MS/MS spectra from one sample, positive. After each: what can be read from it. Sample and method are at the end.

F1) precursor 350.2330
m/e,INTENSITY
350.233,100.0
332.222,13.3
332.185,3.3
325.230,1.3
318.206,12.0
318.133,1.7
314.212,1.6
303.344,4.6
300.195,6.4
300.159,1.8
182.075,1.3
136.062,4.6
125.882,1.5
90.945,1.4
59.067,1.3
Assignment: Neutral losses: H2O to 332.222, 2 H2O to 314.212. Fragments with one fitting formula: 136.062 C5H6N5+. tR 8.0 min.

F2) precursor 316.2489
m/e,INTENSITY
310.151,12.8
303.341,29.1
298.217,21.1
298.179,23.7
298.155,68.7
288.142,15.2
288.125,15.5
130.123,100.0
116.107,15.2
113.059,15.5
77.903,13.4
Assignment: Fragments with one fitting formula: 130.123 C7H16NO+, 116.107 C6H14NO+. tR 8.5 min.

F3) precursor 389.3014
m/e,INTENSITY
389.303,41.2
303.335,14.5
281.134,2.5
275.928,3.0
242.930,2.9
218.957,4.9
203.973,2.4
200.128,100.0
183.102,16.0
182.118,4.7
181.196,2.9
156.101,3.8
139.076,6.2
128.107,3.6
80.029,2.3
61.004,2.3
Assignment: Formula candidates: C20H41N2O5+, score 0.61. The first would be C20H40N2O5 as [M+H]+. If C20H41N2O5+: peaks explained: 200.128 C10H18NO3+, 183.102 C10H15O3+, 182.118 C10H16NO2+, 139.076 C8H11O2+. tR 8.4 min.

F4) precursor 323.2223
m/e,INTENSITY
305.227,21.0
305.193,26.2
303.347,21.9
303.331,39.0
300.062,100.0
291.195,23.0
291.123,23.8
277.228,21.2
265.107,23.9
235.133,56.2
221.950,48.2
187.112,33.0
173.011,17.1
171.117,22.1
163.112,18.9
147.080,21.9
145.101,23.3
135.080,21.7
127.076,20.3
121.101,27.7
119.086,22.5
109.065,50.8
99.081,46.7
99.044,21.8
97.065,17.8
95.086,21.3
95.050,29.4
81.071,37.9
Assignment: Fragments with one fitting formula: 163.112 C11H15O+, 147.080 C10H11O+, 135.080 C9H11O+, 127.076 C7H11O2+, 121.101 C9H13+, 119.086 C9H11+, 109.065 C7H9O+, 99.081 C6H11O+, 99.044 C5H7O2+, 97.065 C6H9O+, 95.086 C7H11+, 81.071 C6H9+. tR 8.5 min.

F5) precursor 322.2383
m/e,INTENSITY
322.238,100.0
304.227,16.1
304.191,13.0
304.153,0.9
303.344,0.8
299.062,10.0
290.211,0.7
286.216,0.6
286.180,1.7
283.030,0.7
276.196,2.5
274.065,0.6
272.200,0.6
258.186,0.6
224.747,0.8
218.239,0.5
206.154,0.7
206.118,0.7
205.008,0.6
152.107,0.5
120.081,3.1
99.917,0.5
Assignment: Neutral losses: C2H6O to 276.196. Fragments with one fitting formula: 120.081 C8H10N+. tR 8.7 min.

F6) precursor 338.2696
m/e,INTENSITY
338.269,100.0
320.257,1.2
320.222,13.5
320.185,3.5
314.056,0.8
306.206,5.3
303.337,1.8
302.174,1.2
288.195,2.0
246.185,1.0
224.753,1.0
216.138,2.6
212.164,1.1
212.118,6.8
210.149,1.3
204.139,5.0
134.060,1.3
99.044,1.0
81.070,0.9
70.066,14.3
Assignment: Tentative composition C20H36NO3+. tR 8.4 min.

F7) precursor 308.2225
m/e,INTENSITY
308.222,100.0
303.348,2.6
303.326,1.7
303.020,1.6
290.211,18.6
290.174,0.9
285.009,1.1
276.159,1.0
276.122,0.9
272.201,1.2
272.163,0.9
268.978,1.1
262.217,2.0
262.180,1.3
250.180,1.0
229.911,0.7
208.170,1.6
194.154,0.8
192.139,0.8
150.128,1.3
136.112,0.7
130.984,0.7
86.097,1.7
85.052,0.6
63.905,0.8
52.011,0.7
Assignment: Ion C18H30NO3+, likely [M+H]+ of C18H29NO3; structure open. tR 8.6 min.
Candidates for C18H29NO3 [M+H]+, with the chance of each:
  O=C(O)CC1(CN2CC3(CCCCC3)CC2=O)CCCCC1, p=38%
  1-hydroxy-12-(5-hydroxy-6-methylpyridin-2-yl)dodecan-6-one, Cc1nc(CCCCCCC(=O)CCCCCO)ccc1O, p=5%
  other, p=57%
Assigned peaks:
  308.222 precursor
  290.211 C18H28NO2+ (H2O lost)
  272.201 C18H26NO+ (2 H2O lost)
  262.217 C17H28NO+ (CH2O2 lost)
  262.180 C16H24NO2+ (C2H6O lost)
  250.180 C15H24NO2+ (C3H6O lost)
  208.170 C13H22NO+ (C5H8O2 lost)
  194.154 C12H20NO+ (C6H10O2 lost)
  192.139 C12H18NO+ (C6H12O2 lost)
  150.128 C10H16N+ (C8H14O3 lost)
  136.112 C9H14N+ (C9H16O3 lost)
  86.097 C5H12N+

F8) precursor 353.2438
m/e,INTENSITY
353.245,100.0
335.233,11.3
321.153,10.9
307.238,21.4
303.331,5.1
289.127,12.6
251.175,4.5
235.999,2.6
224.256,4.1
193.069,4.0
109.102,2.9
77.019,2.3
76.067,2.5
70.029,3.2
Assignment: Tentative composition C19H33N2O4+. tR 8.6 min.

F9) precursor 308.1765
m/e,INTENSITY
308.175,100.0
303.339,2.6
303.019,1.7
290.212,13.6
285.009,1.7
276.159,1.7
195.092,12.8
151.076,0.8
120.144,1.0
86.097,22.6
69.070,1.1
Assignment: Fragments with one fitting formula: 86.097 C5H12N+, 69.070 C5H9+. tR 8.7 min.

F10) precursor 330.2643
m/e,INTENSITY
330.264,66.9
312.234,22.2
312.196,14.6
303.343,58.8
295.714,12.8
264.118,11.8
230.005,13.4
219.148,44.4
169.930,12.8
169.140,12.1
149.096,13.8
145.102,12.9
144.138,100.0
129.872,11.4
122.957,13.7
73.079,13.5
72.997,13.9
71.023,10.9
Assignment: The ion is C18H36NO4+. tR 8.2 min.

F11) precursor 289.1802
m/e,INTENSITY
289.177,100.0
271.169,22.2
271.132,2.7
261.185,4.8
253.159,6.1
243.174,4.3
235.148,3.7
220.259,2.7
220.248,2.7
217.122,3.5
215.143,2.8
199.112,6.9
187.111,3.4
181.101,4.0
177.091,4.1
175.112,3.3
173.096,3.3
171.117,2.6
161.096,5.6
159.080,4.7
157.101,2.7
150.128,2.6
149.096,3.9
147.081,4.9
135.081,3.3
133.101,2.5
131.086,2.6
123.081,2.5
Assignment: Neutral losses: 2 H2O to 253.159, CH2O2 to 243.174, 3 H2O to 235.148. Fragments with one fitting formula: 171.117 C13H15+, 159.080 C11H11O+, 157.101 C12H13+, 150.128 C10H16N+, 149.096 C10H13O+, 135.081 C9H11O+, 133.101 C10H13+, 131.086 C10H11+, 123.081 C8H11O+. tR 8.6 min.

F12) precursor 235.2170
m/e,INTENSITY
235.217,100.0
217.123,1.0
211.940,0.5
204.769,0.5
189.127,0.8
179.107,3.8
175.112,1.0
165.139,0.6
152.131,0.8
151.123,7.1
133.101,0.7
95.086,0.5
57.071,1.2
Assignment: Tentative composition C15H27N2+. tR 8.4 min.
Assigned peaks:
  235.217 precursor
  165.139 C10H17N2+ (C5H10 lost)
  151.123 C9H15N2+ (C6H12 lost)
  133.101 C10H13+ (C5H14N2 lost)
  95.086 C7H11+ (C8H16N2 lost)
  57.071 C4H9+ (C11H18N2 lost)

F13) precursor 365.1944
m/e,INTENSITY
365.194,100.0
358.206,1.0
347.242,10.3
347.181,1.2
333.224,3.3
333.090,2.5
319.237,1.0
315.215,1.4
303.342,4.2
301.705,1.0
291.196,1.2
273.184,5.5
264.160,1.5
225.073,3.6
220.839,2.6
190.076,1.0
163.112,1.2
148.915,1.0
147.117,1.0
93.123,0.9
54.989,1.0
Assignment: Neutral losses: C2H2O3 to 291.196. Fragments with one fitting formula: 163.112 C11H15O+, 147.117 C11H15+. tR 8.6 min.

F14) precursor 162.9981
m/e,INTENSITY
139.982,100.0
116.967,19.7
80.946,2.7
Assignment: Reads as inorganic or metal-containing ion. tR 8.3 min.

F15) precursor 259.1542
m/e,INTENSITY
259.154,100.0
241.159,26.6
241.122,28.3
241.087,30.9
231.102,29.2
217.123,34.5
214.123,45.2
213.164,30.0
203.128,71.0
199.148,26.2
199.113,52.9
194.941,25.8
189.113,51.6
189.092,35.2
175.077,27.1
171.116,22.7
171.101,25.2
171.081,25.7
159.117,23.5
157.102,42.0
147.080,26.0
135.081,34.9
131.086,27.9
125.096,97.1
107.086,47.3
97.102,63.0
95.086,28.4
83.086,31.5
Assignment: Ion C13H23O5+, likely [M+H]+ of C13H22O5; structure open. This scan alone may not settle the call. tR 8.3 min.
Candidates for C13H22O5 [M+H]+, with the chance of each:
  COC(=O)CCCCCCCC(=O)OCC1CO1 (in silico), p=4%
  9-[(3-methyloxiran-2-yl)methoxy]-9-oxononanoic acid, CC1OC1COC(=O)CCCCCCCC(=O)O, p=4%
  10-(oxiran-2-ylmethoxy)-10-oxodecanoic acid, O=C(O)CCCCCCCCC(=O)OCC1CO1, p=3%
  other, p=89%
Assigned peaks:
  259.154 precursor
  203.128 C10H19O4+ (C3H4O lost)
  189.113 C9H17O4+ (C4H6O lost)
  189.092 C12H13O2+ (CH10O3 lost)
  175.077 C11H11O2+ (C2H12O3 lost)
  171.101 C9H15O3+ (C4H8O2 lost)
  171.081 C12H11O+ (CH12O4 lost)
  159.117 C12H15+ (CH8O5 lost)
  157.102 C12H13+ (CH10O5 lost)
  147.080 C10H11O+ (C3H12O4 lost)
  135.081 C9H11O+ (C4H12O4 lost)
  131.086 C10H11+ (C3H12O5 lost)
  125.096 C8H13O+ (C5H10O4 lost)
  107.086 C8H11+ (C5H12O5 lost)
  97.102 C7H13+ (C6H10O5 lost)
  95.086 C7H11+ (C6H12O5 lost)
  83.086 C6H11+ (C7H12O5 lost)

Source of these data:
Listed for the study as a whole: Synechococcus, environmental samples
Mass spectrometer: Orbitrap QExactive HF
Preparation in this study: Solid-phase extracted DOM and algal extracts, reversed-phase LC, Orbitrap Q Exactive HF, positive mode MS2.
Run details: material: algal extract
Project: DOM Interlab-LCMS 2021 - lab15
MassIVE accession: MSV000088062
